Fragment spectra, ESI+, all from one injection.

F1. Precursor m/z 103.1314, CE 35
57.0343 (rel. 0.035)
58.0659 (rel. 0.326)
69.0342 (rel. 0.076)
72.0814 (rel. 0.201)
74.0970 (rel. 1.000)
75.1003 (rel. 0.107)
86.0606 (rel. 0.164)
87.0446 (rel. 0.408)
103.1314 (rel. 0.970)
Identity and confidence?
Ion formula probably C6H16N+. The selected precursor is its M+1 isotope peak. Estimated probability 0.56. RT = 764 s

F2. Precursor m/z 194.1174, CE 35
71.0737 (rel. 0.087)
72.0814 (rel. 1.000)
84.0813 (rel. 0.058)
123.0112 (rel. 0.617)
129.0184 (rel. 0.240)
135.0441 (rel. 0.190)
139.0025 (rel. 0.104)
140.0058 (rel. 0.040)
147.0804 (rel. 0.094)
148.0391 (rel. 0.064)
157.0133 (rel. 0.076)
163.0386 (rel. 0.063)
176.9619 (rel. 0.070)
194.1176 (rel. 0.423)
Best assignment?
Ion formula probably C11H16NO2+. This spectrum alone may not be enough to confirm it. Estimated probability 0.84. The spectrum may be mixed. RT = 765 s.
Annotated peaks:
194.1176: C11H16NO2+ (precursor)
147.0804: C10H11O+ (loss of CH5NO)
135.0441: C8H7O2+ (loss of C3H9N)
84.0813: C5H10N+ (loss of C6H6O2)
72.0814: C4H10N+ (loss of C7H6O2)

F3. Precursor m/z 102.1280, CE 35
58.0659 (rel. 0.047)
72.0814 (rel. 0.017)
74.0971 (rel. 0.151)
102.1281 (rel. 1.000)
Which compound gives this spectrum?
Tentatively Triethylamine, CCN(CC)CC (C6H15N, [M+H]+). Likely class: Organonitrogen compounds. Estimated probability 0.55. RT = 767 s.
Annotated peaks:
102.1281: C6H16N+ (precursor)
74.0971: C4H12N+ (loss of C2H4)
72.0814: C4H10N+ (loss of C2H6)
58.0659: C3H8N+ (loss of C3H8)
Structure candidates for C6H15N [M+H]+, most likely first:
55% Triethylamine, CCN(CC)CC
45% other

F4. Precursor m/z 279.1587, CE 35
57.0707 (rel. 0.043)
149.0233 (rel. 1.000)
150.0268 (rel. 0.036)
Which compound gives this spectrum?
C16H23O4+; most likely C16H22O4 as [M+H]+. No structure assigned. Estimated probability 0.99. RT = 775 s.
Annotated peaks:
149.0233: C8H5O3+ (loss of C8H18O)
57.0707: C4H9+
Structure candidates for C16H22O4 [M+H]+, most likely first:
30% Dibutyl phthalate, CCCCOC(=O)c1ccccc1C(=O)OCCCC
11% Diisobutyl phthalate, CC(C)COC(=O)c1ccccc1C(=O)OCC(C)C
59% other

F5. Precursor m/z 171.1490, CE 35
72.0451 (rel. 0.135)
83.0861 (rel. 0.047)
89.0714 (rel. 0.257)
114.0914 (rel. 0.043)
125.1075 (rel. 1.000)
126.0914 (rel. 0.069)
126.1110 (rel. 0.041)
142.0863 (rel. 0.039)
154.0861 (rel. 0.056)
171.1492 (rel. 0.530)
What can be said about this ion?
C9H19N2O+; most likely C9H18N2O as [M+H]+. No structure assigned. Estimated probability 0.80. The spectrum may be mixed. RT = 779 s.
Annotated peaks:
171.1492: C9H19N2O+ (precursor)
126.0914: C7H12NO+ (loss of C2H7N)
125.1075: C7H13N2+ (loss of C2H6O)
114.0914: C6H12NO+ (loss of C3H7N)
89.0714: C3H9N2O+ (loss of C6H10)
83.0861: C6H11+ (loss of C3H8N2O)
72.0451: C3H6NO+ (loss of C6H13N)

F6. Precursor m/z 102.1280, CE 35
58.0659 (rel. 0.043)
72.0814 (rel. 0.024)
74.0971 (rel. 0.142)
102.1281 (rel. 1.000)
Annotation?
Tentatively Triethylamine, CCN(CC)CC (C6H15N, [M+H]+). Estimated probability 0.55. RT = 788 s.
Annotated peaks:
102.1281: C6H16N+ (precursor)
74.0971: C4H12N+ (loss of C2H4)
72.0814: C4H10N+ (loss of C2H6)
58.0659: C3H8N+ (loss of C3H8)
Structure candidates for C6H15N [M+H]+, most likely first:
55% Triethylamine, CCN(CC)CC
45% other

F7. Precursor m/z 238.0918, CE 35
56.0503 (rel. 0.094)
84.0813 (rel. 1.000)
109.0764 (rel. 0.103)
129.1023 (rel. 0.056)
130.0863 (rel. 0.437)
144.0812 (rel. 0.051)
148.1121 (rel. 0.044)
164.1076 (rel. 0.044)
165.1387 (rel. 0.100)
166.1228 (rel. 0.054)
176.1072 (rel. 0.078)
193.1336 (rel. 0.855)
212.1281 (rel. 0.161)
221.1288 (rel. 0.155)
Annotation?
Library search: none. Formula: undetermined. By mass alone: 144.0812 C10H10N+, 130.0863 C6H12NO2+, 84.0813 C5H10N+. Often a marker: 84.0813 (lysine or pipecolate immonium); isomers are possible. RT = 788 s

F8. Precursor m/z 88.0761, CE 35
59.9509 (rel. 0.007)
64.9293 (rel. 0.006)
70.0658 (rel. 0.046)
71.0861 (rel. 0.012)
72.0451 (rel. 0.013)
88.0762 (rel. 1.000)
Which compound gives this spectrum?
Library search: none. Formula: undetermined. Mass differences fit H2O to 70.0658. By mass alone: 72.0451 C3H6NO+, 70.0658 C4H8N+. Often a marker: 70.0658 (proline immonium); isomers are possible. RT = 791 s

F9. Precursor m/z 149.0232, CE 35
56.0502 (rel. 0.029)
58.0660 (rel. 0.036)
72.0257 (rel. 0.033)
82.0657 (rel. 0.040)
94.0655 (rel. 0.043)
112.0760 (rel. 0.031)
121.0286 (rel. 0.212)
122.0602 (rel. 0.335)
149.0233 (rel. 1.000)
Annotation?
The ion is C8H5O3+. This scan alone may not settle the call. RT = 798 s

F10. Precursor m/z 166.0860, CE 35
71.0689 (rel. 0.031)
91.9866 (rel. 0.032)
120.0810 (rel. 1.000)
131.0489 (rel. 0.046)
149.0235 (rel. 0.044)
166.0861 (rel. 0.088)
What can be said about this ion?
C9H12NO2+; most likely C9H11NO2 as [M+H]+. No structure assigned. This scan alone may not settle the call. Estimated probability 0.84. RT = 800 s.
Annotated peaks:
166.0861: C9H12NO2+ (precursor)
131.0489: C9H7O+ (loss of H2O + NH3)
120.0810: C8H10N+ (loss of CH2O2)
Structure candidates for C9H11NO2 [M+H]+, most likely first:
31% Phenylalanine, NC(Cc1ccccc1)C(=O)O
69% other

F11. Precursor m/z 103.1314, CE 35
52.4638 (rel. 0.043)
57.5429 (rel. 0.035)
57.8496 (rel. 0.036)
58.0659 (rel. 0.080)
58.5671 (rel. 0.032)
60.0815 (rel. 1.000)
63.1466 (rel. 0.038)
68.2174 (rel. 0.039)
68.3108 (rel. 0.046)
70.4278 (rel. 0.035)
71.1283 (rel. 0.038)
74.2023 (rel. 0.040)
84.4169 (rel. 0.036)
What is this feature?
Tentatively Triethylamine, CCN(CC)CC (C6H15N, [M+H]+). The selected precursor is its M+1 isotope peak. Estimated probability 0.51. RT = 807 s

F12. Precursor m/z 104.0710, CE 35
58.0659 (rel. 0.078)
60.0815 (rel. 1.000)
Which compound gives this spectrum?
C4H10NO2+; most likely C4H9NO2 as [M+H]+. No structure assigned. Estimated probability 0.74. The spectrum may be mixed. RT = 809 s.
Annotated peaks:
60.0815: C3H10N+ (loss of CO2)
58.0659: C3H8N+ (loss of CH2O2)

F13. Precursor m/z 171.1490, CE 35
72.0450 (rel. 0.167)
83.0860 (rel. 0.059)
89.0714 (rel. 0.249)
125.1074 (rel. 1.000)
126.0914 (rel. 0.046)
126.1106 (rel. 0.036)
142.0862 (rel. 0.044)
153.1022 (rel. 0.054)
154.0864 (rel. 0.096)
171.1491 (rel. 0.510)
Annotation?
C9H19N2O+; most likely C9H18N2O as [M+H]+. No structure assigned. Estimated probability 0.80. The spectrum may be mixed. RT = 822 s.
Annotated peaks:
171.1491: C9H19N2O+ (precursor)
126.0914: C7H12NO+ (loss of C2H7N)
125.1074: C7H13N2+ (loss of C2H6O)
89.0714: C3H9N2O+ (loss of C6H10)
83.0860: C6H11+ (loss of C3H8N2O)
72.0450: C3H6NO+ (loss of C6H13N)

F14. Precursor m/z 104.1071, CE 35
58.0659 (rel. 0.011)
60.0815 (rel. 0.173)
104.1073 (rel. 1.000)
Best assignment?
C5H14NO, seen as [M]+; assigned to Choline, C[N+](C)(C)CCO. Estimated probability 0.93. RT = 827 s.
Annotated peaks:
104.1073: C5H14NO+ (precursor)
60.0815: C3H10N+ protonated trimethylamine
58.0659: C3H8N+ dimethyliminium
Structure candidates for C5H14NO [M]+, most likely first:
93% Choline, C[N+](C)(C)CCO
7% other

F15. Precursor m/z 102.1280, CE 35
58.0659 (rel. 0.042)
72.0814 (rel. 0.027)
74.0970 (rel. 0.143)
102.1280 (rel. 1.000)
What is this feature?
Tentatively Triethylamine, CCN(CC)CC (C6H15N, [M+H]+). Likely class: Organonitrogen compounds. Estimated probability 0.55. RT = 830 s.
Annotated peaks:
102.1280: C6H16N+ (precursor)
74.0970: C4H12N+ (loss of C2H4)
72.0814: C4H10N+ (loss of C2H6)
58.0659: C3H8N+ (loss of C3H8)
Structure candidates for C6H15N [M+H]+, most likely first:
55% Triethylamine, CCN(CC)CC
45% other

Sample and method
Organism: Bacteroides fragilis
Mass spectrometer: Thermo Q-Exactive HF
Study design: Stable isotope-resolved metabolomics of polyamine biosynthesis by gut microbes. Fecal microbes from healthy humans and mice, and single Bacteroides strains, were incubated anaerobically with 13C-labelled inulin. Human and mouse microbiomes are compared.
Treatment: 13C-labelled inulin tracer
Time: 24 h
Strain: ATCC 25285
Method: HILIC-HRMS
Material: microbial cells
Data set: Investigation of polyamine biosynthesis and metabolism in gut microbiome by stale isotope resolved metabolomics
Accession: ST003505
